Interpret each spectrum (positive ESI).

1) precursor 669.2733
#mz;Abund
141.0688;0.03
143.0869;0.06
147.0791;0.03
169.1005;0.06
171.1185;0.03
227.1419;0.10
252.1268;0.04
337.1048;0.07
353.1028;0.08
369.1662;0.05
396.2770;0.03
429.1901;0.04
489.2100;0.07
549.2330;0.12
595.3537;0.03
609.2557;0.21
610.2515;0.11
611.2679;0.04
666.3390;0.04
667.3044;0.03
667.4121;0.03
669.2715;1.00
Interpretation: Best ion formula, uncertain: C30H46NaO15+. A better scan would help confirm this. It comes off at 4.6 min.

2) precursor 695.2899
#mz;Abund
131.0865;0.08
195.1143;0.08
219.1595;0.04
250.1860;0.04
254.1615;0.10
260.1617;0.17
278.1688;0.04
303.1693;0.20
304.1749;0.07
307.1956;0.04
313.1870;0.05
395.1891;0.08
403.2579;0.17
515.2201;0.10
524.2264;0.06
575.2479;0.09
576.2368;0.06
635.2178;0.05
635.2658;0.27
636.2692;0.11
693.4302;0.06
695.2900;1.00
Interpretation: Ion formula C32H48NaO15+; adduct and structure open. A better scan would help confirm this. It comes off at 4.8 min.

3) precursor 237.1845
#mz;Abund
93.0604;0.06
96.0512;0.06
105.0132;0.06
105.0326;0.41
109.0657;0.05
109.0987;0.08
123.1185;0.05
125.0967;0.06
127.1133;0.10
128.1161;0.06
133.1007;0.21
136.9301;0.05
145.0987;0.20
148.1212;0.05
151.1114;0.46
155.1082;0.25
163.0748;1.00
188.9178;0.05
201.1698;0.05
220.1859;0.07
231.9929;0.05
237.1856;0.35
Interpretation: Best ion formula, uncertain: C15H25O2+. It comes off at 4.6 min.

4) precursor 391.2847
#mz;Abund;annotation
121.1011;0.09;C9H13+
133.1009;0.12;C10H13+
145.0994;0.08;
147.1152;0.08;
159.1150;0.08;
161.1339;0.11;
199.1481;0.12;C15H19+
201.1608;0.07;
215.1814;0.13;
309.2598;0.21;
310.2636;0.05;
319.2401;0.06;
327.2687;0.52;C23H35O+
328.2724;0.09;
337.2520;0.20;C24H33O+
338.2548;0.07;
355.2645;0.93;
356.2657;0.21;
357.2733;0.07;
373.2738;1.00;C24H37O3+
374.2774;0.26;
391.2859;0.44;C24H39O4+ precursor
Interpretation: Ion formula C24H39O4+; adduct and structure open. Class: Steroids and steroid derivatives. A better scan would help confirm this. It comes off at 4.7 min.
Structure candidates for C24H38O4 [M+H]+, most likely first: 12-Ketolithocholic acid, CC(CCC(=O)O)C1CCC2C3CCC4CC(O)CCC4(C)C3CC(=O)C12C 9% | 3beta-Hydroxy-11-oxo-5beta-cholan-24-oic Acid, CC(CCC(=O)O)C1CCC2C3CCC4CC(O)CCC4(C)C3C(=O)CC12C 5% | 7alpha-hydroxy-3-oxo-5beta-cholan-24-oate, CC(CCC(=O)O)C1CCC2C3C(O)CC4CC(=O)CCC4(C)C3CCC12C 3% | other 83%

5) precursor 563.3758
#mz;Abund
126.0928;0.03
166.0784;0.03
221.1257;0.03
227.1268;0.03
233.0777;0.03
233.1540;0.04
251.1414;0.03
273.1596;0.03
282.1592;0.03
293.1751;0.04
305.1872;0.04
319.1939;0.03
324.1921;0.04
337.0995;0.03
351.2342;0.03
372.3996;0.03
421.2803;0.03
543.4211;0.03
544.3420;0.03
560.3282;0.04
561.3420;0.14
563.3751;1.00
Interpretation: Ion formula C27H56NaO10+; adduct and structure open. This ion alone may not settle the call. It comes off at 4.6 min.

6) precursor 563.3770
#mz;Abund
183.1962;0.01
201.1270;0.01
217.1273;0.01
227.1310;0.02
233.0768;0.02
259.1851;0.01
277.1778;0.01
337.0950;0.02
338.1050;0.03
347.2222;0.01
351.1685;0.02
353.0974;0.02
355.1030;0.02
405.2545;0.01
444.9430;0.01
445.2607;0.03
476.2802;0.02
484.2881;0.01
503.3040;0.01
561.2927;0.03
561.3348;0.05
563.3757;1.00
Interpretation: Ion formula C27H56NaO10+; adduct and structure open. This ion alone may not settle the call. It comes off at 4.6 min.

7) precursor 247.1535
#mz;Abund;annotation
89.0229;1.00;C3H5O3+
107.0334;0.13;C3H7O4+
117.0168;0.09;
135.0273;0.09;
145.0860;0.21;C7H13O3+
155.0713;0.07;
173.0835;0.11;
191.0913;0.05;C8H15O5+
Interpretation: C12H23O5+; most likely C12H22O5 as [M+H]+. No structure assigned. A better scan would help confirm this. It comes off at 4.7 min.
Structure candidates for C12H22O5 [M+H]+, most likely first: dibutyl (s)-malate, CCCCOC(=O)CC(O)C(=O)OCCCC 17% | butyl 2-(2-butoxy-2-oxoethoxy)acetate, CCCCOC(=O)COCC(=O)OCCCC 5% | other 78%

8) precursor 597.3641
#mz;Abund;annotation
180.1019;1.00;C10H14NO2+
181.1044;0.10;
303.1702;0.07;C17H23N2O3+
305.1856;0.51;C17H25N2O3+
306.1885;0.09;
595.3457;0.05;
597.3631;0.19;C33H49N4O6+ precursor
Interpretation: [M+H]+ of C33H48N4O6, probably Stercobilinogen, CCC1C(=O)NC(Cc2[nH]c(Cc3[nH]c(CC4NC(=O)C(C)C4CC)c(C)c3CCC(=O)O)c(CCC(=O)O)c2C)C1C. It comes off at 4.7 min.
Structure candidates for C33H48N4O6 [M+H]+, most likely first: Stercobilinogen, CCC1C(=O)NC(Cc2[nH]c(Cc3[nH]c(CC4NC(=O)C(C)C4CC)c(C)c3CCC(=O)O)c(CCC(=O)O)c2C)C1C 72% | other 28%

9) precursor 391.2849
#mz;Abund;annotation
145.1012;0.05;C11H13+
147.1159;0.07;C11H15+
159.1169;0.04;C12H15+
161.1336;0.07;
199.1494;0.05;
201.1637;0.05;C15H21+
213.1636;0.06;C16H21+
215.1800;0.10;C16H23+
309.2580;0.14;C23H33+
319.2381;0.04;
327.2682;0.30;C23H35O+
328.2704;0.07;
337.2534;0.19;C24H33O+
355.2636;0.70;C24H35O2+
356.2658;0.15;
373.2746;1.00;C24H37O3+
374.2781;0.21;
391.2833;0.26;C24H39O4+ precursor
Interpretation: [M+H]+ of C24H38O4; best candidate, uncertain: 12-Ketolithocholic acid, CC(CCC(=O)O)C1CCC2C3CCC4CC(O)CCC4(C)C3CC(=O)C12C. Class: Steroids and steroid derivatives. It comes off at 4.7 min.
Structure candidates for C24H38O4 [M+H]+, most likely first: 12-Ketolithocholic acid, CC(CCC(=O)O)C1CCC2C3CCC4CC(O)CCC4(C)C3CC(=O)C12C 59% | CC(CCC(=O)O)C1CCC2C3CCC4CCCCC4(C)C3C(=O)C(O)C12C 7% | 3beta-Hydroxy-11-oxo-5beta-cholan-24-oic Acid, CC(CCC(=O)O)C1CCC2C3CCC4CC(O)CCC4(C)C3C(=O)CC12C 4% | 3a,7k-chenodeoxy-cholic-acid, CC(CCC(=O)O)C1CCC2C3C(=O)CC4CC(O)CCC4(C)C3CCC12C 4% | 7beta-Hydroxy-12-oxo-5beta-cholan-24-oic Acid, CC(CCC(=O)O)C1CCC2C3C(O)CC4CCCCC4(C)C3CC(=O)C12C 4% | other 22%

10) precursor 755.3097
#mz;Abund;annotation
119.0892;0.02;
128.0606;0.02;
169.0969;0.02;
195.1185;0.04;
253.1573;0.03;C18H21O+
254.1597;0.03;
313.1788;0.03;C20H25O3+
365.1340;0.03;C20H22NaO5+
395.1821;0.03;C22H28NaO5+
443.2786;0.02;C27H39O5+
451.0299;0.02;
455.2079;0.02;C17H36NaO12+
456.2107;0.02;C24H33NaO7+•
515.2198;0.03;
575.2513;0.05;
576.2432;0.02;
635.2619;0.09;
636.2692;0.02;
695.2903;0.15;
696.2996;0.10;C34H48O15+•
753.3915;0.02;
755.3105;1.00;C34H52NaO17+ precursor
Interpretation: Best ion formula, uncertain: C34H52NaO17+. It comes off at 4.8 min.

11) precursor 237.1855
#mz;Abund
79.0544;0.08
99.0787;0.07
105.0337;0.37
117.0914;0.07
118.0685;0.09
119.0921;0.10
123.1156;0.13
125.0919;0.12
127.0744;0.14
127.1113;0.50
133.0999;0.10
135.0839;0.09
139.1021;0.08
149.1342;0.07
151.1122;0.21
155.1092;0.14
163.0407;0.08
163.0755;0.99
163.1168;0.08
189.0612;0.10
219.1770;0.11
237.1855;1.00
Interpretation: Best ion formula, uncertain: C15H25O2+. It comes off at 4.6 min.

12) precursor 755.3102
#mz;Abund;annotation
137.0315;0.05;
143.0863;0.05;C11H11+
155.0827;0.05;
169.0995;0.04;
183.1173;0.06;C14H15+
253.1607;0.10;
313.1779;0.05;C18H26NaO3+
365.1385;0.05;C22H21O5+
395.1794;0.05;C31H23+
412.2059;0.04;
455.2013;0.08;
456.2047;0.05;
515.2314;0.05;
564.1586;0.05;
575.2466;0.08;C28H40NaO11+
612.2443;0.04;
635.2682;0.15;
636.2942;0.05;
695.2922;0.29;C34H47O15+
696.2916;0.16;
697.2924;0.04;
755.3091;1.00;C34H52NaO17+ precursor
Interpretation: Ion formula C34H52NaO17+; adduct and structure open. A better scan would help confirm this. It comes off at 4.8 min.

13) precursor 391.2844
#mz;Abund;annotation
133.1013;0.05;C10H13+
147.1172;0.10;C11H15+
149.1329;0.06;C11H17+
159.1174;0.06;C12H15+
161.1338;0.08;
199.1496;0.07;
213.1626;0.07;C16H21+
215.1792;0.08;C16H23+
227.1822;0.05;
245.1545;0.05;
259.1706;0.05;
309.2569;0.15;C23H33+
319.2400;0.06;
327.2685;0.44;C23H35O+
328.2697;0.09;
337.2522;0.20;C24H33O+
355.2634;0.73;C24H35O2+
356.2664;0.15;
373.2734;1.00;C24H37O3+
374.2766;0.28;
375.2786;0.05;
391.2845;0.32;C24H39O4+ precursor
Interpretation: [M+H]+ of C24H38O4; best candidate, uncertain: 12-Ketolithocholic acid, CC(CCC(=O)O)C1CCC2C3CCC4CC(O)CCC4(C)C3CC(=O)C12C. Class: Steroids and steroid derivatives. It comes off at 4.8 min.
Structure candidates for C24H38O4 [M+H]+, most likely first: 12-Ketolithocholic acid, CC(CCC(=O)O)C1CCC2C3CCC4CC(O)CCC4(C)C3CC(=O)C12C 59% | CC(CCC(=O)O)C1CCC2C3CCC4CCCCC4(C)C3C(=O)C(O)C12C 7% | 3beta-Hydroxy-11-oxo-5beta-cholan-24-oic Acid, CC(CCC(=O)O)C1CCC2C3CCC4CC(O)CCC4(C)C3C(=O)CC12C 4% | 3a,7k-chenodeoxy-cholic-acid, CC(CCC(=O)O)C1CCC2C3C(=O)CC4CC(O)CCC4(C)C3CCC12C 4% | 7beta-Hydroxy-12-oxo-5beta-cholan-24-oic Acid, CC(CCC(=O)O)C1CCC2C3C(O)CC4CCCCC4(C)C3CC(=O)C12C 4% | other 22%

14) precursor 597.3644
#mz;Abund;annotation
180.1021;1.00;C10H14NO2+
181.1059;0.08;
305.1856;0.31;C17H25N2O3+
306.1895;0.07;
597.3649;0.16;C33H49N4O6+ precursor
Interpretation: [M+H]+ of C33H48N4O6, probably Stercobilinogen, CCC1C(=O)NC(Cc2[nH]c(Cc3[nH]c(CC4NC(=O)C(C)C4CC)c(C)c3CCC(=O)O)c(CCC(=O)O)c2C)C1C. Class: Tetrapyrroles and derivatives. It comes off at 4.7 min.
Structure candidates for C33H48N4O6 [M+H]+, most likely first: Stercobilinogen, CCC1C(=O)NC(Cc2[nH]c(Cc3[nH]c(CC4NC(=O)C(C)C4CC)c(C)c3CCC(=O)O)c(CCC(=O)O)c2C)C1C 72% | other 28%

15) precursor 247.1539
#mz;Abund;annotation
89.0230;1.00;C3H5O3+
90.0265;0.10;
107.0336;0.08;C3H7O4+
117.0181;0.15;C4H5O4+
135.0295;0.14;C4H7O5+
145.0864;0.20;C7H13O3+
173.0798;0.31;C8H13O4+
191.0932;0.11;
Interpretation: [M+H]+ of C12H22O5, probably dibutyl (s)-malate, CCCCOC(=O)CC(O)C(=O)OCCCC. It comes off at 4.7 min.
Structure candidates for C12H22O5 [M+H]+, most likely first: dibutyl (s)-malate, CCCCOC(=O)CC(O)C(=O)OCCCC 74% | other 26%

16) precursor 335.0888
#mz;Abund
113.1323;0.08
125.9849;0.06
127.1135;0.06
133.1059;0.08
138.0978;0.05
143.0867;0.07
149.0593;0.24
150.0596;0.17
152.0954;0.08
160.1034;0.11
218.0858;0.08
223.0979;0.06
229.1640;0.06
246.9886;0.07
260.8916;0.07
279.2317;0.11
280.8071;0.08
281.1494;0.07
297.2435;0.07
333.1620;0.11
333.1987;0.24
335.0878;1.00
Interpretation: Ion formula C18H16NaO5+; adduct and structure open. This ion alone may not settle the call. It comes off at 4.8 min.

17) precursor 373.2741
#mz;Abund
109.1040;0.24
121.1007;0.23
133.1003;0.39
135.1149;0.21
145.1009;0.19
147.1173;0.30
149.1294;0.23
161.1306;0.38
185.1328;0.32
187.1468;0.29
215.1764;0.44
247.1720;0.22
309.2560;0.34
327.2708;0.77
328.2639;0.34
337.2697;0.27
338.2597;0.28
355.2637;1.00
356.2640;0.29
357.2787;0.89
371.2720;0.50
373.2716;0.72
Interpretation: Ion formula C24H37O3+; adduct and structure open. It comes off at 4.7 min.

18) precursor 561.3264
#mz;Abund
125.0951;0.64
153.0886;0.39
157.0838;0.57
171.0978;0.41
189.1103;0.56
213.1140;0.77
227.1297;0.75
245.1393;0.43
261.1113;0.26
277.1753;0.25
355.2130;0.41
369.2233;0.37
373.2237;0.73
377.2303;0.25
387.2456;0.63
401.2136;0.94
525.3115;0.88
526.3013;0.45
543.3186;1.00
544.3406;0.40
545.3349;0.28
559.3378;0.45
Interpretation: Best ion formula, uncertain: C28H49O11+. A better scan would help confirm this. It comes off at 4.8 min.

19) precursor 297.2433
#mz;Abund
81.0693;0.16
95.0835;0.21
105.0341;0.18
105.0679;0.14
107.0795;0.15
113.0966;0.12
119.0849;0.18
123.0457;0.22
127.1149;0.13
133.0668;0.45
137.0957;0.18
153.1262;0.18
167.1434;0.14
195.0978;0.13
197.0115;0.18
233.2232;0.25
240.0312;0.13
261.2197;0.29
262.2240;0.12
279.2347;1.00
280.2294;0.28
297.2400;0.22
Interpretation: Best ion formula, uncertain: C18H33O3+. It comes off at 4.8 min.

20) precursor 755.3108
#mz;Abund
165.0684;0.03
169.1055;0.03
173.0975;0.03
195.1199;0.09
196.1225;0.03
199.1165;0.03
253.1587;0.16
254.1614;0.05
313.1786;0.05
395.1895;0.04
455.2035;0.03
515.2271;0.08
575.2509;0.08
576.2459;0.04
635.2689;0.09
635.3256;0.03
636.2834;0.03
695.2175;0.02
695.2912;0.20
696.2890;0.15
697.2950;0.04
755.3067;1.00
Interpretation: Ion formula C34H52NaO17+; adduct and structure open. A better scan would help confirm this. It comes off at 4.8 min.

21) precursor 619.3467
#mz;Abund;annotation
166.0883;0.09;
168.0072;0.06;
180.1052;0.13;
182.0194;0.06;C6H4N3O4+
184.0719;0.07;C7H10N3O3+
202.0836;0.41;C10H13NNaO2+
204.0908;0.06;
227.1293;0.14;C13H15N4+
315.1675;0.62;C16H24N2NaO3+
316.1721;0.17;
321.2096;0.09;C22H27NO+•
327.0267;0.07;
327.1693;0.21;C19H23N2O3+
337.1088;0.13;C21H13N4O+
355.2108;0.06;
413.1988;0.06;
543.2391;0.07;
555.3190;0.08;
599.3540;0.06;
617.3342;0.11;
617.3674;0.09;
619.3488;1.00;C33H48N4NaO6+ precursor
Interpretation: [M+Na]+ of C33H48N4O6, probably Stercobilinogen, CCC1C(=O)NC(Cc2[nH]c(Cc3[nH]c(CC4NC(=O)C(C)C4CC)c(C)c3CCC(=O)O)c(CCC(=O)O)c2C)C1C. A better scan would help confirm this. It comes off at 4.7 min.
Structure candidates for C33H48N4O6 [M+Na]+, most likely first: Stercobilinogen, CCC1C(=O)NC(Cc2[nH]c(Cc3[nH]c(CC4NC(=O)C(C)C4CC)c(C)c3CCC(=O)O)c(CCC(=O)O)c2C)C1C 72% | other 28%

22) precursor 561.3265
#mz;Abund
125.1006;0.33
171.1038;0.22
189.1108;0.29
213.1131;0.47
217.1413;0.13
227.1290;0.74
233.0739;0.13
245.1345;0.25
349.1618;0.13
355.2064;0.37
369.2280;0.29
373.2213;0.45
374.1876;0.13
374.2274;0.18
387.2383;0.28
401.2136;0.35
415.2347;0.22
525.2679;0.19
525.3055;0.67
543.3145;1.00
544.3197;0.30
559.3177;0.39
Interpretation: Best ion formula, uncertain: C28H49O11+. A better scan would help confirm this. It comes off at 4.8 min.

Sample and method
Organism or sample type: Homo sapiens
Instrument: maXis
Preparation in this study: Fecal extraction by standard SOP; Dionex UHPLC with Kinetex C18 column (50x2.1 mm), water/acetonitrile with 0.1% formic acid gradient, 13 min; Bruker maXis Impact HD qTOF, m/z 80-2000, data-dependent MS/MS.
This injection: material: feces
Dataset: Danone fermentation study
Tags: fecal, fermentation, fermented foods
